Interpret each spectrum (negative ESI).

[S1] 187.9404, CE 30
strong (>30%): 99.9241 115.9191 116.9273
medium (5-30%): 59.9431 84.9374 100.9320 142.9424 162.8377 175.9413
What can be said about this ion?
Reads as inorganic or metal-containing ion. Elutes at 202 s.

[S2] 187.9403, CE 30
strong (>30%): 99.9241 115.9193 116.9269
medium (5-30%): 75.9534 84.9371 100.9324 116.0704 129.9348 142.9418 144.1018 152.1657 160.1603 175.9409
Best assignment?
Reads as inorganic or metal-containing ion. Elutes at 212 s.

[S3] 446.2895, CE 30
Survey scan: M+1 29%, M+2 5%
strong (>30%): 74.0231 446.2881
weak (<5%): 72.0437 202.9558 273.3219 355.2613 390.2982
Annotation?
Tentative composition C26H40NO5-. Elutes at 202 s.
Peak formulas, by exact mass: 74.0231 C2H4NO2-; 355.2613 C24H35O2-; 390.2982 C24H40NO3-; 446.2881 C26H40NO5- precursor

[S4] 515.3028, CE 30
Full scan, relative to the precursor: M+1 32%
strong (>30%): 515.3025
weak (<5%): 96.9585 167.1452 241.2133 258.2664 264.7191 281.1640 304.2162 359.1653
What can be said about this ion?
Ion formula C27H47O7S-; adduct and structure open. A better scan would help confirm this. Elutes at 209 s.

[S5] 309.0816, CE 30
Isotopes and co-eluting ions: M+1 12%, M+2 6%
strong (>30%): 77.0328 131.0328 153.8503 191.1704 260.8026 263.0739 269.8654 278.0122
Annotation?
Tentative composition C11H17O10-. Some main peaks are unassigned, so the spectrum may be mixed. Elutes at 207 s.

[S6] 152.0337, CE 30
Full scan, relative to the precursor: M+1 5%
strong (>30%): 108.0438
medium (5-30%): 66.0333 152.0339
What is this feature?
Ion C7H6NO3-, likely [M-H]- of C7H7NO3; structure open. Elutes at 206 s.
Ranked candidates for C7H7NO3 [M-H]-: 4-aminosalicylic acid, Nc1ccc(C(=O)O)c(O)c1 (14%); 3-amino-5-hydroxybenzoic acid, Nc1cc(O)cc(C(=O)O)c1 (9%); 5-acetyl-1H-pyrrole-3-carboxylic acid, CC(=O)c1cc(C(=O)O)c[nH]1 (7%); 7-oxo-1-azabicyclo[3.2.0]hept-2-ene-2-carboxylic acid, O=C(O)C1=CCC2CC(=O)N12 (4%); CC(=O)c1c[nH]cc1C(=O)O (in silico) (3%); other (63%)
Peak formulas, by exact mass: 66.0333 C4H4N-; 108.0438 C6H6NO-; 152.0339 C7H6NO3- precursor

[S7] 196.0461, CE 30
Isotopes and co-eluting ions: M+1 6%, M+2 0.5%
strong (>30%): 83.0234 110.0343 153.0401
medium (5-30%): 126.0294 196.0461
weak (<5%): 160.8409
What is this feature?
Losses from the precursor: HNCO to 153.0401. Candidate ion formulas, none certain: C6H6N5O3- (94% of fragment height). The first would be C6H7N5O3 as [M-H]-. Under C6H6N5O3-: peaks explained: 153.0401 C5H5N4O2-, 126.0294 C4H4N3O2-, 110.0343 C4H4N3O-, 83.0234 C3H3N2O-. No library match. Elutes at 201 s.

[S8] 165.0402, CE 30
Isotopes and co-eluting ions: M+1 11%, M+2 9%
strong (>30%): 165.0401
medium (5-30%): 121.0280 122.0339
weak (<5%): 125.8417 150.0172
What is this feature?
Ion C6H5N4O2-, likely [M-H]- of C6H6N4O2; structure open. Elutes at 206 s.
Ranked candidates for C6H6N4O2 [M-H]-: 7-methylxanthine, Cn1cnc2nc(O)nc(O)c21 (27%); 3-Methylxanthine, Cn1c(=O)[nH]c(=O)c2[nH]cnc21 (4%); other (69%)
Peak formulas, by exact mass: 121.0280 C5H3N3O-•; 165.0401 C6H5N4O2- precursor

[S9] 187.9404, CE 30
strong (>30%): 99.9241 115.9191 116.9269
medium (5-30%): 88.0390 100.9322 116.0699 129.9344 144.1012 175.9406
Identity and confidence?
Reads as inorganic or metal-containing ion. Elutes at 206 s.

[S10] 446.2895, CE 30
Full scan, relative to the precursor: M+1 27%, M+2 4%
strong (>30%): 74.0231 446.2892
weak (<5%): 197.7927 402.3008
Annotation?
Tentative composition C26H40NO5-. Elutes at 205 s.
Ranked candidates for C26H41NO5 [M-H]-: 7-oxo-glycolithocholate, CC(CCC(=O)NCC(=O)O)C1CCC2C3C(=O)CC4CC(O)CCC4(C)C3CCC12C (21%); CC(CCC(=O)NCC(=O)O)C1CCC2C3CCC4CC(=O)CCC4(C)C3CC(O)C12C (in silico) (4%); other (75%)
Peak formulas, by exact mass: 74.0231 C2H4NO2-; 446.2892 C26H40NO5- precursor

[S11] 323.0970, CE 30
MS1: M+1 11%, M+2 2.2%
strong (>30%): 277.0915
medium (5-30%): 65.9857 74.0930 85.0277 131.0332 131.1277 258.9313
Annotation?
Tentative composition C12H19O10-. Elutes at 209 s.
Peak formulas, by exact mass: 85.0277 C4H5O2-; 131.0332 C5H7O4-; 277.0915 C11H17O8-

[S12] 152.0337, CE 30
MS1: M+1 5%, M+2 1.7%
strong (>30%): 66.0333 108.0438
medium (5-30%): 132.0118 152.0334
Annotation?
Ion C7H6NO3-, likely [M-H]- of C7H7NO3; structure open. Elutes at 200 s.
Ranked candidates for C7H7NO3 [M-H]-: 4-aminosalicylic acid, Nc1ccc(C(=O)O)c(O)c1 (14%); 3-amino-5-hydroxybenzoic acid, Nc1cc(O)cc(C(=O)O)c1 (9%); 5-acetyl-1H-pyrrole-3-carboxylic acid, CC(=O)c1cc(C(=O)O)c[nH]1 (7%); 7-oxo-1-azabicyclo[3.2.0]hept-2-ene-2-carboxylic acid, O=C(O)C1=CCC2CC(=O)N12 (4%); CC(=O)c1c[nH]cc1C(=O)O (in silico) (3%); other (63%)
Peak formulas, by exact mass: 66.0333 C4H4N-; 108.0438 C6H6NO-; 152.0334 C7H6NO3- precursor

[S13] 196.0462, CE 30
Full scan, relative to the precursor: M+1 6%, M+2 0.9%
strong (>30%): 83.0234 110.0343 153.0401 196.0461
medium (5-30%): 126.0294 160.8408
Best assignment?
Losses from the precursor: HNCO to 153.0401. Candidate ion formulas, none certain: C6H6N5O3- (85% of fragment height). The first would be C6H7N5O3 as [M-H]-. Under C6H6N5O3-: fragment formulas: 153.0401 C5H5N4O2-, 126.0294 C4H4N3O2-, 110.0343 C4H4N3O-, 83.0234 C3H3N2O-. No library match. Elutes at 207 s.

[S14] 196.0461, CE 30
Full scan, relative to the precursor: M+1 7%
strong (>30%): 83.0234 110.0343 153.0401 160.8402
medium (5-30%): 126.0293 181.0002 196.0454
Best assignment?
Losses from the precursor: HNCO to 153.0401. Fragments with one fitting formula: 110.0343 C4H4N3O-, 83.0234 C3H3N2O-. Candidate ion formulas, none certain: C6H6N5O3- (67% of fragment height). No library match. Elutes at 210 s.

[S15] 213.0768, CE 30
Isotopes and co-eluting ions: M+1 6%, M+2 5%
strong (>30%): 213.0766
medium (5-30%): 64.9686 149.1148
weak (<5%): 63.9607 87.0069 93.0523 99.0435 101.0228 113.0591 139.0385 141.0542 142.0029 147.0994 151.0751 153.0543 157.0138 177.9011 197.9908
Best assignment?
Losses from the precursor: C4H8 to 157.0138, C2H4O2 to 153.0543. Fragments with one fitting formula: 101.0228 C4H5O3-. No confident formula. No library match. Elutes at 204 s.

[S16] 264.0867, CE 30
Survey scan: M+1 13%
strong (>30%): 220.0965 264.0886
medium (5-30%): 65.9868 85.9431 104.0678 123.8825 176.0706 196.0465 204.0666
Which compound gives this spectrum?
Losses from the precursor: CO2 to 220.0965. Candidate ion formulas, none certain: C13H14NO5- (44% of fragment height). The first would be C13H15NO5 as [M-H]-. Under C13H14NO5-: peaks explained: 220.0965 C12H14NO3-, 176.0706 C10H10NO2-. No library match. Elutes at 201 s.

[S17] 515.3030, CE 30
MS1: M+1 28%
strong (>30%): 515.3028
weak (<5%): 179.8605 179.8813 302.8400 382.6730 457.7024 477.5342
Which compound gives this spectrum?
Ion formula C27H47O7S-; adduct and structure open. A better scan would help confirm this. Elutes at 206 s.

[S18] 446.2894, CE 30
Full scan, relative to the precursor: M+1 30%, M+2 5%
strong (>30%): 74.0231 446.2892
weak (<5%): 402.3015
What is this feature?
Tentative composition C26H40NO5-. Elutes at 208 s.
Ranked candidates for C26H41NO5 [M-H]-: 7-oxo-glycolithocholate, CC(CCC(=O)NCC(=O)O)C1CCC2C3C(=O)CC4CC(O)CCC4(C)C3CCC12C (21%); CC(CCC(=O)NCC(=O)O)C1CCC2C3CCC4CC(=O)CCC4(C)C3CC(O)C12C (in silico) (4%); other (75%)
Peak formulas, by exact mass: 74.0231 C2H4NO2-; 446.2892 C26H40NO5- precursor

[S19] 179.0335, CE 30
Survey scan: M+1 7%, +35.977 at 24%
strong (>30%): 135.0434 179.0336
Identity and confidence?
Ion C9H7O4-, likely [M-H]- of C9H8O4; structure open. Elutes at 202 s.
Ranked candidates for C9H8O4 [M-H]-: Caffeic acid, O=C(O)C=Cc1ccc(O)c(O)c1 (34%); COC(=O)c1ccc(C(=O)O)cc1 (3%); other (63%)
Peak formulas, by exact mass: 135.0434 C8H7O2-; 179.0336 C9H7O4- precursor

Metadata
Species: Homo sapiens
MS platform: Thermo Q Exactive Plus Orbitrap
Preparation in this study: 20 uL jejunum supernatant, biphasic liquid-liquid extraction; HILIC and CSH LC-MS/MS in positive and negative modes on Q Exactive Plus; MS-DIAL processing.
Sample metadata: method: HILIC, negative mode; time: time point 10; material: jejunum lumen supernatant; factor: Time point 10
Study: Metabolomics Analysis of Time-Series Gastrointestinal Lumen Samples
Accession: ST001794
